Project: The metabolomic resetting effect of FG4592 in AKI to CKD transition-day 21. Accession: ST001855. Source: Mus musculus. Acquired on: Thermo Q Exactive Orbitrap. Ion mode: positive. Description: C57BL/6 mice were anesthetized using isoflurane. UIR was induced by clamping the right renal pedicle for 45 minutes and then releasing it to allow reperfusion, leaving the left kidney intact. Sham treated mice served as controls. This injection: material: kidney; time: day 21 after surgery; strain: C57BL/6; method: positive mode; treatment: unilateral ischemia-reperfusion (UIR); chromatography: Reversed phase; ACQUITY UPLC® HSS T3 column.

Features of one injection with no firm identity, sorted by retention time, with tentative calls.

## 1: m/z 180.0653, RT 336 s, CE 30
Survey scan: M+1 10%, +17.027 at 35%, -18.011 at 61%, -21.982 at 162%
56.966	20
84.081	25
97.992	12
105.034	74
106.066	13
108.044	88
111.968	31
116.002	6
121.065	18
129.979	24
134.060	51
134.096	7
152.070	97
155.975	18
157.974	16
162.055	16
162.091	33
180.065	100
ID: Likely formula C9H9NO3 ([M+H]+, ion C9H10NO3+). Confidence 0.73.
Possible structures for C9H9NO3 [M+H]+ (probability): 10% Hippuric acid, O=C(O)CNC(=O)c1ccccc1; 10% CC1C(=O)OCc2ccc(C=O)n21; 4% N-(3,4-dihydroxyphenyl)prop-2-enamide, C=CC(=O)Nc1ccc(O)c(O)c1; 76% not listed
Annotated peaks: 180.065 C9H10NO3+ precursor; 162.055 C9H8NO2+ (H2O lost); 152.070 C8H10NO2+ (CO lost); 134.060 C8H8NO+ (CH2O2 lost); 121.065 C8H9O+ (CHNO2 lost); 108.044 C6H6NO+ (C3H4O2 lost); 106.066 C7H8N+ (C2H2O3 lost); 105.034 C7H5O+ (C2H5NO2 lost)

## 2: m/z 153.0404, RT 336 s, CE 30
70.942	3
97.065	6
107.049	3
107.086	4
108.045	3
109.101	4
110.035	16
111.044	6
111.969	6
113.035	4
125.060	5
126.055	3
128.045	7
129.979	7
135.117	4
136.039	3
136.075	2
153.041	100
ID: Best ion formula, uncertain: C5H5N4O2+.

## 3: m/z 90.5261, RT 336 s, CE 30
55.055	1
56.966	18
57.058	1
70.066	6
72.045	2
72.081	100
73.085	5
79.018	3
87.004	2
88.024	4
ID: Unassigned. The spectrum may be mixed.

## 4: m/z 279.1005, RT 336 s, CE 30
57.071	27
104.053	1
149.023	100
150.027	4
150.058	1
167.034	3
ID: Tentatively gamma-Glutamylmethionine, CSCCC(NC(=O)CCC(N)C(=O)O)C(=O)O or a related isomer (C10H18N2O5S, [M+H]+). The call may need more than this one scan. Confidence 0.61. The spectrum may be mixed.
Possible structures for C10H18N2O5S [M+H]+ (probability): 35% gamma-Glutamylmethionine, CSCCC(NC(=O)CCC(N)C(=O)O)C(=O)O; 65% not listed
Annotated peaks: 149.023 C8H5O3+; 57.071 C4H9+

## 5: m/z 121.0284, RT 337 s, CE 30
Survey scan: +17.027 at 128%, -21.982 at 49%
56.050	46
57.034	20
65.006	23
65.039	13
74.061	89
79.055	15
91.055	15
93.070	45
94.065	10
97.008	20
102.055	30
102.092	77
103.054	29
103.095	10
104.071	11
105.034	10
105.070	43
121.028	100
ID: Ion formula C7H5O2+; adduct and structure open. A better scan would help confirm this.

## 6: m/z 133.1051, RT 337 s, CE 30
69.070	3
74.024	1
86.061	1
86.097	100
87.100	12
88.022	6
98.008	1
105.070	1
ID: Tentatively Isoleucine, CCC(C)C(N)C(=O)O or a related isomer (C6H13NO2, [M+H]+). Class: Carboxylic acids and derivatives. What was isolated is the M+1 isotope of that ion. Confidence 0.55. The spectrum may be mixed.

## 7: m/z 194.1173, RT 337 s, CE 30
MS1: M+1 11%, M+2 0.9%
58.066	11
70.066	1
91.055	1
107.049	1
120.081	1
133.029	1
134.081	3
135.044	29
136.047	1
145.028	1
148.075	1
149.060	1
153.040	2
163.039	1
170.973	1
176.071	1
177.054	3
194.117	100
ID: Tentatively (4-carboxyphenyl)methyl-trimethylazanium, C[N+](C)(C)Cc1ccc(C(=O)O)cc1 or a related isomer (C11H16NO2, [M]+). Confidence 0.52.
Possible structures for C11H16NO2 [M]+ (probability): 43% (4-carboxyphenyl)methyl-trimethylazanium, C[N+](C)(C)Cc1ccc(C(=O)O)cc1; 6% (3-carboxyphenyl)methyl-trimethylazanium, C[N+](C)(C)Cc1cccc(C(=O)O)c1; 51% not listed
Annotated peaks: 194.117 C11H16NO2+ precursor; 135.044 C8H7O2+ (C3H9N lost); 120.081 C8H10N+ (C3H6O2 lost); 58.066 C3H8N+

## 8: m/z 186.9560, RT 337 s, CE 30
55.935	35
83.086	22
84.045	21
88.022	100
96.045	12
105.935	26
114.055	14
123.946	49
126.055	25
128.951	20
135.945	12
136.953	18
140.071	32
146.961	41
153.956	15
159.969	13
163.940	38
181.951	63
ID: Likely iron adduct ion: FeC4H5NO4+. Confidence 0.93. The spectrum may be mixed.

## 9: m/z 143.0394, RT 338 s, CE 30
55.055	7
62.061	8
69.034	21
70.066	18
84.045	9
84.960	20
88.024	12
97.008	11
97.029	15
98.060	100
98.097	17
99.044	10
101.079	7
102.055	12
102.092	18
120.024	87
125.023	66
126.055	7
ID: Fragments with one fitting formula: 98.060 C5H8NO+, 84.045 C4H6NO+, 70.066 C4H8N+, 69.034 C4H5O+. The spectrum may be mixed.

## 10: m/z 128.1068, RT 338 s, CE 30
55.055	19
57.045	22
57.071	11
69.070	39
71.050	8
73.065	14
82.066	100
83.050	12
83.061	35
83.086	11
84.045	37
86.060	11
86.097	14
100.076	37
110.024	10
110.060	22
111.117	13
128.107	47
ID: Likely formula C7H13NO ([M+H]+, ion C7H14NO+). Confidence 0.76. The spectrum may be mixed.
Annotated peaks: 128.107 C7H14NO+ precursor; 100.076 C5H10NO+ (C2H4 lost); 86.097 C5H12N+ (C2H2O lost); 86.060 C4H8NO+ (C3H6 lost); 84.045 C4H6NO+ (C3H8 lost); 83.086 C6H11+ (CH3NO lost); 83.050 C5H7O+ (C2H7N lost); 82.066 C5H8N+ (C2H6O lost); 73.065 C4H9O+ (C3H5N lost); 71.050 C4H7O+ (C3H7N lost); 69.070 C5H9+ (C2H5NO lost); 57.071 C4H9+ (C3H5NO lost); 55.055 C4H7+ (C3H7NO lost)

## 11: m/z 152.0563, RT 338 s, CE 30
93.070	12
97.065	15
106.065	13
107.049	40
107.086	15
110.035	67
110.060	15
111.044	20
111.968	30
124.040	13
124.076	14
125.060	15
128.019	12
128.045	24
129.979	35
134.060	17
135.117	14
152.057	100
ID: Best ion formula, uncertain: C5H6N5O+. The spectrum may be mixed.

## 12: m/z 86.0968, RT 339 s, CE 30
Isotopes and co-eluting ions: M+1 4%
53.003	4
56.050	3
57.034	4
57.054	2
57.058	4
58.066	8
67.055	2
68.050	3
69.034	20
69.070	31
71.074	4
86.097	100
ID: Precursor loses NH3 to 69.070, C2H4 to 58.066. Fragments with one fitting formula: 69.070 C5H9+.

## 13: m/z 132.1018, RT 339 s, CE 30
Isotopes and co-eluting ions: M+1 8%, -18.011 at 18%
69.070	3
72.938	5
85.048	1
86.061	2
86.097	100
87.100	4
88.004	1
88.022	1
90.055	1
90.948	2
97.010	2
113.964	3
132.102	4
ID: Tentatively Isoleucine, CCC(C)C(N)C(=O)O or a related isomer (C6H13NO2, [M+H]+). Class: Carboxylic acids and derivatives. Confidence 0.61.
Possible structures for C6H13NO2 [M+H]+ (probability): 61% Isoleucine, CCC(C)C(N)C(=O)O; 6% Leucine, CC(C)CC(N)C(=O)O; 33% not listed
Annotated peaks: 132.102 C6H14NO2+ precursor; 86.097 C5H12N+ (CH2O2 lost)

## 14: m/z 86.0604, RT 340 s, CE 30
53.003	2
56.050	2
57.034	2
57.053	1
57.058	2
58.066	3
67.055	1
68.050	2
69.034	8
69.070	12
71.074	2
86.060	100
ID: Precursor loses NH3 to 69.034. Fragments with one fitting formula: 69.034 C4H5O+. The spectrum may be mixed.

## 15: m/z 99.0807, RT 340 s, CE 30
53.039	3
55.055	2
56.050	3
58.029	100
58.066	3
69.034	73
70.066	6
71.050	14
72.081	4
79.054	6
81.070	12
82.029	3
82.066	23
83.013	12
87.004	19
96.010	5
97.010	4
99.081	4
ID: Best ion formula, uncertain: C6H11O+. The spectrum may be mixed.

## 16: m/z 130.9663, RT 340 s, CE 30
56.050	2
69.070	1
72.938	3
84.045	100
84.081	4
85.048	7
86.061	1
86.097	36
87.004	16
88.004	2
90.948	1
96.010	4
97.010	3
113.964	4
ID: No confident match or formula. The spectrum may be mixed.

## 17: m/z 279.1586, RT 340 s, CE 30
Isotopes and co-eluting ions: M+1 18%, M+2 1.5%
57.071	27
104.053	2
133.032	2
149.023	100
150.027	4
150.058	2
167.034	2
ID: Tentatively Dibutyl phthalate, CCCCOC(=O)c1ccccc1C(=O)OCCCC or a related isomer (C16H22O4, [M+H]+). Class: Benzene and substituted derivatives. Confidence 0.55.
Possible structures for C16H22O4 [M+H]+ (probability): 55% Dibutyl phthalate, CCCCOC(=O)c1ccccc1C(=O)OCCCC; 11% Diisobutyl phthalate, CC(C)COC(=O)c1ccccc1C(=O)OCC(C)C; 34% not listed
Annotated peaks: 149.023 C8H5O3+; 57.071 C4H9+

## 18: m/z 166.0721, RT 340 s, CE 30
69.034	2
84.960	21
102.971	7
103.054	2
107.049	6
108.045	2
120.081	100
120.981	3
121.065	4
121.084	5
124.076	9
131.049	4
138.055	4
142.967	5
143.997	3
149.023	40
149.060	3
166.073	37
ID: Best ion formula, uncertain: C6H8N5O+. The call may need more than this one scan. Much of the strong signal is not assigned to this ion. The spectrum may be mixed.

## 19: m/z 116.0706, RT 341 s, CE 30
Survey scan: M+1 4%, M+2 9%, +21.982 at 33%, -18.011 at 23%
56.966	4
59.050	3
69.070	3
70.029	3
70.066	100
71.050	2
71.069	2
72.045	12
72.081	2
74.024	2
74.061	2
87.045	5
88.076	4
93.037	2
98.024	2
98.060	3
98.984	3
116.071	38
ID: [M+H]+ of C5H9NO2, probably Proline, O=C(O)C1CCCN1. Class: Carboxylic acids and derivatives. Confidence 0.81.
Possible structures for C5H9NO2 [M+H]+ (probability): 81% Proline, O=C(O)C1CCCN1; 19% not listed
Annotated peaks: 116.071 C5H10NO2+ precursor; 87.045 C4H7O2+ (CH3N lost); 72.045 C3H6NO+ (C2H4O lost); 70.066 C4H8N+ pyrrolinium (proline/pyrrolidine immonium)

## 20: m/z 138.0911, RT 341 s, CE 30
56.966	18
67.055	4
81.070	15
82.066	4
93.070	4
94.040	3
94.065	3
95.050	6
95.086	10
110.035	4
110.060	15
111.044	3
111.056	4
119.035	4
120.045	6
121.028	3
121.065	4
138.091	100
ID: Ion formula C8H12NO+; adduct and structure open. Confidence 0.93. The spectrum may be mixed.
Possible structures for C8H11NO [M+H]+ (probability): 8% Tyramine, NCCc1ccc(O)cc1; 3% 4-Methoxybenzylamine, COc1ccc(CN)cc1; 89% not listed
Annotated peaks: 138.091 C8H12NO+ precursor; 121.065 C8H9O+ (NH3 lost); 110.060 C6H8NO+ (C2H4 lost); 95.086 C7H11+ (HNCO lost); 95.050 C6H7O+ (C2H5N lost); 94.065 C6H8N+ (C2H4O lost); 93.070 C7H9+ (CH3NO lost); 82.066 C5H8N+ (C3H4O lost); 81.070 C6H9+ (C2H3NO lost); 67.055 C5H7+ (C3H5NO lost)

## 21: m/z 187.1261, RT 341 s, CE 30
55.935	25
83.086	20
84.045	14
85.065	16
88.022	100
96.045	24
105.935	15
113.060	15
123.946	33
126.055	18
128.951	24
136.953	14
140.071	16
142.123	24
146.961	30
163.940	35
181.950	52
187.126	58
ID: Best ion formula, uncertain: C9H19N2S+. The call may need more than this one scan. Much of the strong signal is not assigned to this ion. The spectrum may be mixed.

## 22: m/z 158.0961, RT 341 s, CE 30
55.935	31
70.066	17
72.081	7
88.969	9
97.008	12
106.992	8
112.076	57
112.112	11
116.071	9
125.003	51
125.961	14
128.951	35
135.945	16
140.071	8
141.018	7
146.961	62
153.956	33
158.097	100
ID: Fragments with one fitting formula: 70.066 C4H8N+. The spectrum may be mixed.

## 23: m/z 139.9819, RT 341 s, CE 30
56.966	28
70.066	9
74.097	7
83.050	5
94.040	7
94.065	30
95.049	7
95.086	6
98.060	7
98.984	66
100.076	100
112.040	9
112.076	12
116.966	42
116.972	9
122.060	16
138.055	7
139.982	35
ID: Unknown. The spectrum may be mixed.

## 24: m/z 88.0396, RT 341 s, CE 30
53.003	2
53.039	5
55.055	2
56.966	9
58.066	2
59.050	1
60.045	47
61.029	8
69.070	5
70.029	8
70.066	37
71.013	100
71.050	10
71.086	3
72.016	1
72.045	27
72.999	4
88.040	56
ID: Precursor loses NH3 to 71.013, CO to 60.045. Fragments with one fitting formula: 72.045 C3H6NO+, 71.013 C3H3O2+, 70.029 C3H4NO+. The spectrum may be mixed.

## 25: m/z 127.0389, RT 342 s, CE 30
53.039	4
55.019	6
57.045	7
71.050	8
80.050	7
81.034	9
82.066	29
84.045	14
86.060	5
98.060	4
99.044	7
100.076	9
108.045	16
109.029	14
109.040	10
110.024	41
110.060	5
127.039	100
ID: Best ion formula, uncertain: C6H7O3+. The spectrum may be mixed.
